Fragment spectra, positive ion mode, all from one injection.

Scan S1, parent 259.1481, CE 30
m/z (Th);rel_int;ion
86.097;1000;C5H12N+
146.119;174;C7H16NO2+
193.864;117;
ID: Ion formula probably C12H23N2O2S+. This ion alone may not settle the call. (p = 0.84). Eluted at 222 s.

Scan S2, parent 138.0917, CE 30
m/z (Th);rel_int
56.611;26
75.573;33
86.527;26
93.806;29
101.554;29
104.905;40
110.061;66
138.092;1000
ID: The ion is C8H12NO+. This scan alone may not settle the call. Eluted at 212 s.

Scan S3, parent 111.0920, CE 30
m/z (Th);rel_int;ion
56.375;23;
70.065;229;C4H8N+ (loss of C2H3N)
78.136;23;
111.092;1000;C6H11N2+ (precursor)
ID: The ion is C6H11N2+. This scan alone may not settle the call. (p = 0.97). Eluted at 221 s.

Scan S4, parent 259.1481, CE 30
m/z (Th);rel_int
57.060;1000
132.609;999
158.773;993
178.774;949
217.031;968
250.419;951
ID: Ion formula probably C12H23N2O2S+. This ion alone may not settle the call. Much of the strong signal is not assigned to this ion. Eluted at 229 s.

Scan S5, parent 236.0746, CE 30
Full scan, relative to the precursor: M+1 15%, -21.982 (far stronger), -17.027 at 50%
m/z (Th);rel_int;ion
72.118;52;
104.726;59;
106.349;57;
141.001;106;C6H5O2S+ (loss of C6H9N)
200.127;97;
219.048;1000;C12H11O2S+ (loss of NH3)
ID: The ion is C12H14NO2S+. (p = 0.90). Eluted at 184 s.

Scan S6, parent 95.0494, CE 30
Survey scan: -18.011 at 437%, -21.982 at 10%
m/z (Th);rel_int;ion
55.055;134;
67.054;202;C5H7+ (loss of CO)
95.049;1000;C6H7O+ (precursor)
ID: The ion is C6H7O+. This scan alone may not settle the call. (p = 0.95). Eluted at 179 s.

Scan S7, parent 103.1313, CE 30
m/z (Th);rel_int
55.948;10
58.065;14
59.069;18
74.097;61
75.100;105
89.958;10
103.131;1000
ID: The ion is C6H16N+. The selected precursor is its M+1 isotope peak. Eluted at 231 s.

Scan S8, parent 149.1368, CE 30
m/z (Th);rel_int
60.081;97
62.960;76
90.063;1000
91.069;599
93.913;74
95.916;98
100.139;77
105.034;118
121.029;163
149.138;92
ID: Precursor loses C3H9N to 90.063. Eluted at 199 s.

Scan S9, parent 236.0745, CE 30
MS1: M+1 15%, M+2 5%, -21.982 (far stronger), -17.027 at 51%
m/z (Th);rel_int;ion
67.667;48;
141.001;192;C6H5O2S+ (loss of C6H9N)
170.050;55;
219.048;1000;C12H11O2S+ (loss of NH3)
ID: The ion is C12H14NO2S+. (p = 0.91). Eluted at 227 s.

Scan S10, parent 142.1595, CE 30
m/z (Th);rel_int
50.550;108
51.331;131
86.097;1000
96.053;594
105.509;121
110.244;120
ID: The ion is C9H20N+. Much of the strong signal is not assigned to this ion. Eluted at 179 s.

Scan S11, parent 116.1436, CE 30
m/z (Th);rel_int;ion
74.097;889;C4H12N+ (loss of C3H6)
81.878;62;
98.097;101;
116.144;1000;C7H18N+ (precursor)
ID: Ion C7H18N+, likely [M+H]+ of C7H17N; structure open. Class: Organonitrogen compounds. (p = 0.90). Eluted at 184 s.
Possible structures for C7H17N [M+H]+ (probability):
  CCCN(CC)CC, p=26%
  N-methyl-N-propan-2-ylpropan-2-amine, CC(C)N(C)C(C)C, p=4%
  N-methyl-N-propan-2-ylpropan-1-amine, CCCN(C)C(C)C, p=3%
  N-methyl-N-propylpropan-1-amine, CCCN(C)CCC, p=3%
  none of these, p=64%

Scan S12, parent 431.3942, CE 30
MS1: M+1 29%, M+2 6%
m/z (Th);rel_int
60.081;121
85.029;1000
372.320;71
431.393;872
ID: Small ions: 85.029 C4H5O2+, 60.081 C3H10N+. Often a marker: 85.029 (the acylcarnitine marker); isomers are possible. Eluted at 195 s.

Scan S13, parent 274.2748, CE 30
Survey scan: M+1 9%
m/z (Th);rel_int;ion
88.076;27;C4H10NO+
157.852;16;
256.264;31;C16H34NO+ (loss of H2O)
274.275;1000;C16H36NO2+ (precursor)
ID: The ion is C16H36NO2+. (p = 1.00). Eluted at 216 s.
Possible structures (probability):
  Palmitic acid, CCCCCCCCCCCCCCCC(=O)O as [M+NH4]+, p=30%
  Lauryldiethanolamine, CCCCCCCCCCCCN(CCO)CCO as [M+H]+, p=8%
  none of these, p=62%

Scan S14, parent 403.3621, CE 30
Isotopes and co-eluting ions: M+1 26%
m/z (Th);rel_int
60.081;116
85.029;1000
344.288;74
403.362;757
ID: Small ions: 85.029 C4H5O2+, 60.081 C3H10N+. Often a marker: 85.029 (the acylcarnitine marker); isomers are possible. Eluted at 205 s.

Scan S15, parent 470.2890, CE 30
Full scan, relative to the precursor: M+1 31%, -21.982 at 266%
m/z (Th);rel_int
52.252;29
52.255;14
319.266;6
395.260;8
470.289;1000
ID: Ion formula probably C26H41NNaO5+. This scan alone may not settle the call. Eluted at 223 s.

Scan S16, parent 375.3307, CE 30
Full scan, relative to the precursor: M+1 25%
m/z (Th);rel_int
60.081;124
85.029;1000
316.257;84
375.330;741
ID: Small ions: 85.029 C4H5O2+, 60.081 C3H10N+. Often a marker: 85.029 (the acylcarnitine marker); isomers are possible. Eluted at 220 s.

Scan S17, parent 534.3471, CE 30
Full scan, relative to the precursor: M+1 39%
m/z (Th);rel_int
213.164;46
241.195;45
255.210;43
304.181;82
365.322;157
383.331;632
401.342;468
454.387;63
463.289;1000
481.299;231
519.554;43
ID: Ion C27H52NO7S+, likely [M+NH4]+ of C27H48O7S; structure open. Eluted at 209 s.

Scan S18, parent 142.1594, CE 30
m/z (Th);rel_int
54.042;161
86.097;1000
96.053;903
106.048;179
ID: The ion is C9H20N+. Much of the strong signal is not assigned to this ion. Eluted at 219 s.

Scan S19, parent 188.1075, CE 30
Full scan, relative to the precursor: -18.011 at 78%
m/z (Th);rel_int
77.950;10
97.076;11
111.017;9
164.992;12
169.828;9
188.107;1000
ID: The ion is C12H14NO+. This ion alone may not settle the call. Eluted at 230 s.

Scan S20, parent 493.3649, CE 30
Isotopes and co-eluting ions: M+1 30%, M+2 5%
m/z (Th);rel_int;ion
145.101;125;C11H13+
149.133;48;C11H17+
215.180;42;C16H23+
309.258;503;
319.243;47;
337.254;180;
355.264;375;
373.275;148;C24H37O3+
412.284;65;
430.296;219;C26H40NO4+ (loss of C2H9NO)
448.307;1000;C26H42NO5+ (loss of C2H7N)
ID: Ion C28H49N2O5+, likely [M+NH4]+ of C28H45NO5; structure open. (p = 0.81). Eluted at 236 s.

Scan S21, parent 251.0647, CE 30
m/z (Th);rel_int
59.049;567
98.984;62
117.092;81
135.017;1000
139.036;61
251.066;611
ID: Ranked ion formulas (unconfirmed): C9H12N2NaO5+ (score 0.08, explains 79%). Small ions: 59.049 C3H7O+. Eluted at 200 s.

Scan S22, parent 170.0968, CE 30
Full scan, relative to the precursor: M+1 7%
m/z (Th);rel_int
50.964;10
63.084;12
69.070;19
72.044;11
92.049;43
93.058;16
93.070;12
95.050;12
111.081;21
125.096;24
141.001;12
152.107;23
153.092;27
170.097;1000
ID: The ion is C12H12N+. Eluted at 218 s.

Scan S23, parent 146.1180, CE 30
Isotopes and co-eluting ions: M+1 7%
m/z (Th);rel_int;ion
61.146;115;
63.412;104;
86.097;1000;C5H12N+ (loss of C2H4O2)
87.044;928;C4H7O2+ (loss of C3H9N)
110.214;106;
120.288;141;
138.323;104;
ID: The ion is C7H16NO2+. Class: Carboxylic acids and derivatives. (p = 1.00). Eluted at 202 s.

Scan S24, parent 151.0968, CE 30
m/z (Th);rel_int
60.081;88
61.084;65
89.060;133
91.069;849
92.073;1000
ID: The ion is C6H15O4+. Much of the strong signal is not assigned to this ion. The spectrum may be mixed. Eluted at 198 s.

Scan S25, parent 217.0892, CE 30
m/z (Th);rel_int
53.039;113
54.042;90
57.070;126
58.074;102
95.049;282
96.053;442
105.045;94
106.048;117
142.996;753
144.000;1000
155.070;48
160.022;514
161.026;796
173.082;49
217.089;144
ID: Likely magnesium adduct ion: MgC4H16N3O4Na+. (p = 0.55). Eluted at 194 s.

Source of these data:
Organism or sample type: Homo sapiens
MS platform: Thermo Q Exactive Plus Orbitrap
Study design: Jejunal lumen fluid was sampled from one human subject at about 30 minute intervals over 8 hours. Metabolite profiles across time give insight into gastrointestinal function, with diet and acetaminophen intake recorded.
Method: HILIC, positive mode
Material: jejunum lumen supernatant
Time: time point 20
Sample metadata: factor: Time point 20
Title: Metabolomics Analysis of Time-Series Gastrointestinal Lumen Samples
